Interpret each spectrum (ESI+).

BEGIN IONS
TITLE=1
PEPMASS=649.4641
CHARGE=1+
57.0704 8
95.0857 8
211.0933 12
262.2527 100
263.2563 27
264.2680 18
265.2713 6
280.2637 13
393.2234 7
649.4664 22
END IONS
Ion formula C36H66NaO8+; adduct and structure open. This ion alone may not settle the call. Some main peaks are unassigned, so the spectrum may be mixed. It comes off at 400 s.

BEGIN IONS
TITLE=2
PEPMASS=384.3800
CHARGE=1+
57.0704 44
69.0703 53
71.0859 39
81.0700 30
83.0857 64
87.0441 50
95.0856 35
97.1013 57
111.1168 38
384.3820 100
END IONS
Fragments with one fitting formula: 111.1168 C8H15+, 97.1013 C7H13+, 95.0856 C7H11+, 87.0441 C4H7O2+, 83.0857 C6H11+, 81.0700 C6H9+, 71.0859 C5H11+, 69.0703 C5H9+, 57.0704 C4H9+. It comes off at 401 s.

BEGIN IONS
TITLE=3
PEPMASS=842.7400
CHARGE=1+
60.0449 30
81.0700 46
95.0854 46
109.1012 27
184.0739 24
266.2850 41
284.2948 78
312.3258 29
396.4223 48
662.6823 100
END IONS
Fragments with one fitting formula: 109.1012 C8H13+, 95.0854 C7H11+, 81.0700 C6H9+, 60.0449 C2H6NO+. It comes off at 401 s.

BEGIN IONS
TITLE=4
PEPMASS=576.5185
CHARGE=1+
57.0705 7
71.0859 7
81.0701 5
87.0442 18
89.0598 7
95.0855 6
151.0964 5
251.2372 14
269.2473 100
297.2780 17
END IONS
Candidate ion formulas, none certain: C33H70NO6+, score 0.76. If right, neutral C33H66O6, [M+NH4]+. Under C33H70NO6+: main product ions: 297.2780 C19H37O2+, 269.2473 C17H33O2+, 251.2372 C17H31O+, 151.0964 C6H15O4+, 95.0855 C7H11+, 87.0442 C4H7O2+, 81.0701 C6H9+, 71.0859 C5H11+, 57.0705 C4H9+. It comes off at 402 s.

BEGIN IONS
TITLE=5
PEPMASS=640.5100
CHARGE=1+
81.0699 32 C6H9+
99.0440 24 C5H7O2+
111.0805 23 C7H11O+
149.0961 58 C10H13O+
165.0913 28 C10H13O2+
167.1069 38 C10H15O2+
183.1016 46 C10H15O3+
195.1014 29 C11H15O3+
275.1635 32 C17H23O3+
293.1741 100 C17H25O4+
END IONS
Best ion formula, uncertain: C37H70NO7+. A better scan would help confirm this. It comes off at 403 s.

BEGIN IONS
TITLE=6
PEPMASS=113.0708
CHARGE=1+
54.0344 12 C3H4N+ (C2H5NO lost)
70.0654 5 C4H8N+ (HNCO lost)
71.0607 9 C3H7N2+ (C2H2O lost)
83.0605 100 C4H7N2+ (CH2O lost)
95.0603 4 C5H7N2+ (H2O lost)
113.0710 9 precursor
END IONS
C5H9N2O+; most likely C5H8N2O as [M+H]+. No structure assigned. It comes off at 403 s.

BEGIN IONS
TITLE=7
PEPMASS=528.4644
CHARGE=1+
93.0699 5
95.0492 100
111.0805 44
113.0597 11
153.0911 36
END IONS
Candidate ion formulas, none certain: C31H62NO5+, score 0.43. It comes off at 403 s.

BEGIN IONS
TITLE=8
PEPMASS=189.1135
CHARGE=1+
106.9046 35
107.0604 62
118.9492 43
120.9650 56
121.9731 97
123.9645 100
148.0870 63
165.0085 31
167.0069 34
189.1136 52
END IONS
Ion formula C10H13N4+; adduct and structure open. A better scan would help confirm this. Some main peaks are unassigned, so the spectrum may be mixed. It comes off at 404 s.

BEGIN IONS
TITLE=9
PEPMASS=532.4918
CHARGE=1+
57.0705 6 C4H9+
73.0289 6 C3H5O2+
81.0699 7 C6H9+
87.0442 11 C4H7O2+
89.0597 7
95.0856 7 C7H11+
121.1012 6
251.2366 19 C17H31O+
269.2472 100 C17H33O2+
297.2792 12
END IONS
Best ion formula, uncertain: C31H66NO5+. This ion alone may not settle the call. It comes off at 404 s.

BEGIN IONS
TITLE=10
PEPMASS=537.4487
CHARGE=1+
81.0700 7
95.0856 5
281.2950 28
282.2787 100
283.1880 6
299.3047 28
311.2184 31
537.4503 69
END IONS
Fragments with one fitting formula: 95.0856 C7H11+, 81.0700 C6H9+. It comes off at 404 s.

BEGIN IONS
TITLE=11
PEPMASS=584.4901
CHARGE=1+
81.0701 60 C6H9+
101.0597 19 C5H9O2+
129.0544 12 C6H9O3+
149.0961 23 C10H13O+
163.1121 17 C11H15O+
167.1068 58 C10H15O2+
191.1066 30 C12H15O2+
209.1173 100 C12H17O3+
227.1280 19 C12H19O4+
549.4518 13 C34H61O5+ (H2O + NH3 lost)
END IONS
Best ion formula, uncertain: C34H66NO6+. This ion alone may not settle the call. It comes off at 406 s.

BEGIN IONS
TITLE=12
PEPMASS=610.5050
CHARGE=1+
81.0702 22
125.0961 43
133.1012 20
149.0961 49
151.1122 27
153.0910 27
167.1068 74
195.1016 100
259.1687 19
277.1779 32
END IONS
Candidate ion formulas, none certain: C36H68NO6+, score 0.69. Under C36H68NO6+: peaks explained: 259.1687 C17H23O2+, 195.1016 C11H15O3+, 167.1068 C10H15O2+, 153.0910 C9H13O2+, 151.1122 C10H15O+, 149.0961 C10H13O+, 81.0702 C6H9+. It comes off at 406 s.

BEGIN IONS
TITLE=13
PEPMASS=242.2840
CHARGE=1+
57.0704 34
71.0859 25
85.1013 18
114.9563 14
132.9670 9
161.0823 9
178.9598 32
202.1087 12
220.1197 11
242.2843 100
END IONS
Ion formula C16H36N+; adduct and structure open. Possibly formed in the source. It comes off at 406 s.

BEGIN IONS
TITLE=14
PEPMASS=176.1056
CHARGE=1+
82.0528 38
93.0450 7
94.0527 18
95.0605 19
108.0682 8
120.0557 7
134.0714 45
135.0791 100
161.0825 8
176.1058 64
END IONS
Best ion formula, uncertain: C9H15NNaO+. This ion alone may not settle the call. It comes off at 407 s.

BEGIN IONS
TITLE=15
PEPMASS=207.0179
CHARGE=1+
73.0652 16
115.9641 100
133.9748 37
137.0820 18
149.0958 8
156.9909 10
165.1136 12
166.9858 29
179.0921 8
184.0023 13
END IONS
Likely inorganic or metal-containing ion. A better scan would help confirm this. It comes off at 408 s.

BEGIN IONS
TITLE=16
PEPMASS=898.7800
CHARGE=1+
67.0547 60 C5H7+
69.0703 65 C5H9+
73.0652 57 C4H9O+
81.0701 87 C6H9+
93.0700 61 C7H9+
95.0857 100 C7H11+
109.1013 60 C8H13+
121.1012 64
599.5023 85 C39H67O4+
603.5353 53 C39H71O4+
END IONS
C57H104NO6+; most likely C57H100O6 as [M+NH4]+. No structure assigned. Likely class: Glycerolipids. It comes off at 408 s.

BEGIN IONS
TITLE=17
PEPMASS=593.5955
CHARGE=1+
309.3258 30 C20H41N2+
310.3096 100 C20H40NO+
311.3126 5
327.3369 21 C20H43N2O+
593.6003 4 precursor
END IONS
[M+H]+ of C38H76N2O2; probably CCCCCCCCCCCCCCCCCC(=O)NCCNC(=O)CCCCCCCCCCCCCCCCC or a near isomer. Likely class: Fatty Acyls. It comes off at 410 s.
Possible structures for C38H76N2O2 [M+H]+ (probability): CCCCCCCCCCCCCCCCCC(=O)NCCNC(=O)CCCCCCCCCCCCCCCCC (0.75); something else (0.25)

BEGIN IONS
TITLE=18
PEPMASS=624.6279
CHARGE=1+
60.0448 38 C2H6NO+
81.0700 37 C6H9+
95.0855 39 C7H11+
125.0963 27
151.1120 26 C10H15O+
167.1067 29 C10H15O2+
195.1024 38
284.2942 54 C18H38NO+
340.3567 32 C22H46NO+
606.6186 100 C40H80NO2+ (H2O lost)
END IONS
C40H82NO3+; most likely C40H81NO3 as [M+H]+. No structure assigned. Likely class: Sphingolipids. It comes off at 410 s.

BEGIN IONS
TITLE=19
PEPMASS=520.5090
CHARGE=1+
67.0546 25 C5H7+
69.0703 22 C5H9+
81.0700 23 C6H9+
83.0856 25 C6H11+
95.0854 21 C7H11+
121.1016 21
264.2680 22 C18H34N+
280.2625 54 C18H34NO+
502.4984 100 C34H64NO+ (H2O lost)
520.5109 67 precursor
END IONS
C34H66NO2+; most likely C34H67NO3 as [M+H-H2O]+. No structure assigned. It comes off at 411 s.

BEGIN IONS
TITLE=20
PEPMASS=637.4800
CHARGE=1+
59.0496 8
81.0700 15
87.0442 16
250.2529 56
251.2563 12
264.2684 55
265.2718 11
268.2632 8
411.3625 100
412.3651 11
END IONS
Candidate ion formulas, none certain: C36H65N2O7+, score 0.10. Fragments with one fitting formula: 87.0442 C4H7O2+, 81.0700 C6H9+, 59.0496 C3H7O+. It comes off at 411 s.

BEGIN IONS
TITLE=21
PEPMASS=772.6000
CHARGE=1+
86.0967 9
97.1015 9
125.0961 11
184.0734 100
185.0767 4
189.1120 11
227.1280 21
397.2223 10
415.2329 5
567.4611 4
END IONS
Fragments with one fitting formula: 97.1015 C7H13+, 86.0967 C5H12N+. It comes off at 412 s.

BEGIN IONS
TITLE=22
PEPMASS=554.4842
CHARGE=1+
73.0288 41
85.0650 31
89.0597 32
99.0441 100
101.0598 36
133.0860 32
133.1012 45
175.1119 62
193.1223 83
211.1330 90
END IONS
Fragments with one fitting formula: 89.0597 C4H9O2+, 85.0650 C5H9O+, 73.0288 C3H5O2+. Possible markers: 89.0597 (polyethylene glycol unit). It comes off at 413 s.

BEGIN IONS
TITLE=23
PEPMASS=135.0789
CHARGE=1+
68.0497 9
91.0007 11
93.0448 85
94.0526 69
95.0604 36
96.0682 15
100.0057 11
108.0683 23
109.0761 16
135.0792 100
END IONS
Neutral losses: HCN to 108.0683. Fragments with one fitting formula: 95.0604 C5H7N2+, 93.0448 C5H5N2+, 68.0497 C4H6N+. It comes off at 413 s.

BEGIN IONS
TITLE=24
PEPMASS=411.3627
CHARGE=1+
57.0703 5 C4H9+
69.0702 3 C5H9+
71.0859 6 C5H11+
81.0700 21 C6H9+
87.0443 9
95.0855 6 C7H11+
97.1013 2 C7H13+
109.1010 2 C8H13+
157.1013 5 C12H13+
411.3623 100 precursor
END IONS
C29H47O+; most likely C29H46O as [M+H]+. No structure assigned. Likely class: Steroids and steroid derivatives. It comes off at 414 s.
Possible structures (probability): Stigmasta-3,5-dien-7-one, CCC(CCC(C)C1CCC2C3C(=O)C=C4C=CCCC4(C)C3CCC12C)C(C)C as [M+H]+ (0.32); CCC(CCC(C)C1CCC2C3C(=O)C=C4CC(O)CCC4(C)C3CCC12C)C(C)C as [M+H-H2O]+ (0.06); Stigmasta-4,6-dien-3-one, CCC(CCC(C)C1CCC2C3C=CC4=CC(=O)CCC4(C)C3CCC12C)C(C)C as [M+H]+ (0.04); something else (0.58)

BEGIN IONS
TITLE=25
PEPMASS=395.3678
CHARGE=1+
57.0705 30 C4H9+
69.0703 26 C5H9+
71.0859 31 C5H11+
81.0700 67 C6H9+
95.0857 28 C7H11+
133.1008 44
145.1011 62 C11H13+
147.1170 35 C11H15+
159.1170 51 C12H15+
395.3683 100 precursor
END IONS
C29H47+; most likely C29H50O2 as [M+H-2H2O]+. No structure assigned. Likely class: Steroids and steroid derivatives. It comes off at 414 s.

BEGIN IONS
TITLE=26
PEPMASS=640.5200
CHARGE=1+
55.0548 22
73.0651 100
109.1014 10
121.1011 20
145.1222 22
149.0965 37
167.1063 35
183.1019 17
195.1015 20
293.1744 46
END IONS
Fragments with one fitting formula: 149.0965 C10H13O+, 109.1014 C8H13+, 73.0651 C4H9O+, 55.0548 C4H7+. It comes off at 415 s.

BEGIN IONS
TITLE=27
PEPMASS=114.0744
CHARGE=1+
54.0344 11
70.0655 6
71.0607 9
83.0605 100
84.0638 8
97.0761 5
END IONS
C5H9N2O+; most likely C5H8N2O as [M+H]+. No structure assigned. The selected precursor is its M+1 isotope peak. It comes off at 416 s.

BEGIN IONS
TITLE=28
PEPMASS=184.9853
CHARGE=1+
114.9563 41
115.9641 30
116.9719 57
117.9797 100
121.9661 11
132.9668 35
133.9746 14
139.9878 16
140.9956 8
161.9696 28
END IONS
Likely inorganic or metal-containing ion. It comes off at 418 s.

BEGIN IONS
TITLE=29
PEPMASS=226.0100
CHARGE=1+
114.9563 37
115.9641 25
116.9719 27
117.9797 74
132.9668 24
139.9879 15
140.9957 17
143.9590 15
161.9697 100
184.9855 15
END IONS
Likely inorganic or metal-containing ion. It comes off at 420 s.

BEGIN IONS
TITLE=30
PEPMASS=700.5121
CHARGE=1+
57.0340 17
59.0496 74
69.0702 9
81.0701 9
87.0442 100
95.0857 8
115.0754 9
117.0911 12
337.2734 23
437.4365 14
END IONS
Candidate ion formulas, none certain: C42H70NO7+, score 0.30. Fragments with one fitting formula: 95.0857 C7H11+, 87.0442 C4H7O2+, 81.0701 C6H9+, 69.0702 C5H9+, 59.0496 C3H7O+, 57.0340 C3H5O+. It comes off at 422 s.

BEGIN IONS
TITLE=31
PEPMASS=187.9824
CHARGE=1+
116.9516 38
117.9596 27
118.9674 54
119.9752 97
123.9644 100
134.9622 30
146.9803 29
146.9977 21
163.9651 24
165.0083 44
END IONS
Likely inorganic or metal-containing ion. It comes off at 423 s.

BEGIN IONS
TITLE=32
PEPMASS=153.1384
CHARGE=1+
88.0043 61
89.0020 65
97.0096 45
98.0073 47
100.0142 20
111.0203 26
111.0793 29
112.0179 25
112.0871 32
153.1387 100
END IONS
Best ion formula, uncertain: C9H17N2+. This ion alone may not settle the call. Some main peaks are unassigned, so the spectrum may be mixed. It comes off at 423 s.

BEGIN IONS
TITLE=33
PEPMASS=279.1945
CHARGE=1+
57.0704 23 C4H9+
81.0701 44 C6H9+
85.0650 31 C5H9O+
93.0700 22 C7H9+
95.0857 22 C7H11+
107.0856 23 C8H11+
111.0806 35 C7H11O+
125.0963 62
149.0234 100
151.1117 36 C10H15O+
END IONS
Ion formula C17H27O3+; adduct and structure open. It comes off at 426 s.

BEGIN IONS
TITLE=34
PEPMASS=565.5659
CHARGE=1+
281.2946 36 C18H37N2+
282.2784 99 C18H36NO+
283.2817 4
299.3049 28 C18H39N2O+
309.3257 35 C20H41N2+
310.3095 100 C20H40NO+
311.3130 6
327.3366 28 C20H43N2O+
565.5633 14 precursor
END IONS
[M+H]+ of C36H72N2O2; probably N-[2-(hexadecanoylamino)ethyl]octadecanamide, CCCCCCCCCCCCCCCCCC(=O)NCCNC(=O)CCCCCCCCCCCCCCC or a near isomer. Likely class: Fatty Acyls. It comes off at 428 s.
Possible structures for C36H72N2O2 [M+H]+ (probability): N-[2-(hexadecanoylamino)ethyl]octadecanamide, CCCCCCCCCCCCCCCCCC(=O)NCCNC(=O)CCCCCCCCCCCCCCC (0.73); something else (0.27)

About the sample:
Sample origin: Homo sapiens
Instrument: Q Exactive
Study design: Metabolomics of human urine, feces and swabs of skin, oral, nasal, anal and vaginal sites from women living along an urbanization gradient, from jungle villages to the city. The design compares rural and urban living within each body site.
Method: C18 positive ESI, Q Exactive
Extract: ethanol-water (9:1)
Clinical group: healthy
Material: arm skin
Project: Amerindians UrbanizationGradient
